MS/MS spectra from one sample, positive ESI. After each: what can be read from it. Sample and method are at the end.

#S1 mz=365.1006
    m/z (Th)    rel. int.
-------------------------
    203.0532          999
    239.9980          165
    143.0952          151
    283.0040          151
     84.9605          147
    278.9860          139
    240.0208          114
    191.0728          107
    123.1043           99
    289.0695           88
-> Ion formula probably C16H22KO7+. This ion alone may not settle the call. tR 2.1 min.

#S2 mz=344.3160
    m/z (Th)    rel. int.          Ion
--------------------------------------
     88.0758          999   C4H10NO+
    282.2787          607 C18H36NO+ loss of C2H6O2
    300.2889          589 C18H38NO2+ loss of C2H4O
    344.3167          540  precursor
    301.2932          185
     95.0865          140     C7H11+
     81.0701          137      C6H9+
    310.3091          127
    283.2872          120
    328.3276          108
-> Ion formula C20H42NO3+; adduct and structure open. This scan alone may not settle the call. tR 5.2 min.

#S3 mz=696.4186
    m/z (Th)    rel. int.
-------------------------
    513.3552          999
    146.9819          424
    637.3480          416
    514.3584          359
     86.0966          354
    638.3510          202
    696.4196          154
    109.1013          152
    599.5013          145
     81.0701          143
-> By mass alone: 109.1013 C8H13+, 86.0966 C5H12N+, 81.0701 C6H9+. No confident formula. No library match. tR 5.4 min.

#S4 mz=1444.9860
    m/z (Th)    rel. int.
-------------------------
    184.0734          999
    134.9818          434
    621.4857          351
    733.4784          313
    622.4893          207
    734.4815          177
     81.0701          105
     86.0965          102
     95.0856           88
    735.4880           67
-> By mass alone: 95.0856 C7H11+, 86.0965 C5H12N+, 81.0701 C6H9+. No confident formula. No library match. tR 5.8 min.

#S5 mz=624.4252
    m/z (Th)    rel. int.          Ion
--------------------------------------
    495.4045          999  C30H55O5+
    496.4080          387
    283.2628          367  C18H35O2+
     95.0856          306     C7H11+
     81.0701          244      C6H9+
    280.1550          103 C15H22NO4+
    169.0263           95  C4H10O5P+
     85.0649           94     C5H9O+
    147.1171           84    C11H15+
    109.1012           81     C8H13+
-> Ion formula probably C31H63NO9P+. tR 5.8 min.

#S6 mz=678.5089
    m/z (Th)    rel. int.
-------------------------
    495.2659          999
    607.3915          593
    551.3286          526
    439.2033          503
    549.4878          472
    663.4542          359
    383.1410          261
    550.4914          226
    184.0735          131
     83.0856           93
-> Ion formula probably C36H73NO8P+. Some main peaks are unassigned, so the spectrum may be mixed. tR 5.8 min.

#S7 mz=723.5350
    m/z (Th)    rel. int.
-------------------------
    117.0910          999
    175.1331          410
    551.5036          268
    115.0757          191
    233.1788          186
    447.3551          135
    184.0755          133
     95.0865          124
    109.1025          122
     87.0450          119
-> By mass alone: 117.0910 C6H13O2+, 115.0757 C6H11O2+. No confident formula. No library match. tR 6.1 min.

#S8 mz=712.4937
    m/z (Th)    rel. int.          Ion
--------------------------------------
    599.5034          999
    600.5074          853
     81.0701          668      C6H9+
     95.0856          662     C7H11+
    601.5114          319
    109.1013          307     C8H13+
     93.0700          199      C7H9+
    121.1013          182     C9H13+
    169.0261          160  C4H10O5P+
    107.0855          152     C8H11+
-> Ion formula probably C39H71NO8P+. This scan alone may not settle the call. tR 6.1 min.

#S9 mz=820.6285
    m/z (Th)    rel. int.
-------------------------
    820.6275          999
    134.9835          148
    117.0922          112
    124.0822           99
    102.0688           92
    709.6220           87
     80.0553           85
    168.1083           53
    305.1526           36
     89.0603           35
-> Ion formula probably C46H87NNaO9+. This ion alone may not settle the call. tR 7.0 min.

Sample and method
Sample origin: Zea mays with Bacillus subtilis
Instrument: Q-Exactive
Preparation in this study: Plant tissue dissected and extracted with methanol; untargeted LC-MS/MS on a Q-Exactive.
Extract: methanol
Material: corn plant tissue
Treatment: Bacillus subtilis inoculation
Data set: Corn-Bacillus Interaction V
Keywords: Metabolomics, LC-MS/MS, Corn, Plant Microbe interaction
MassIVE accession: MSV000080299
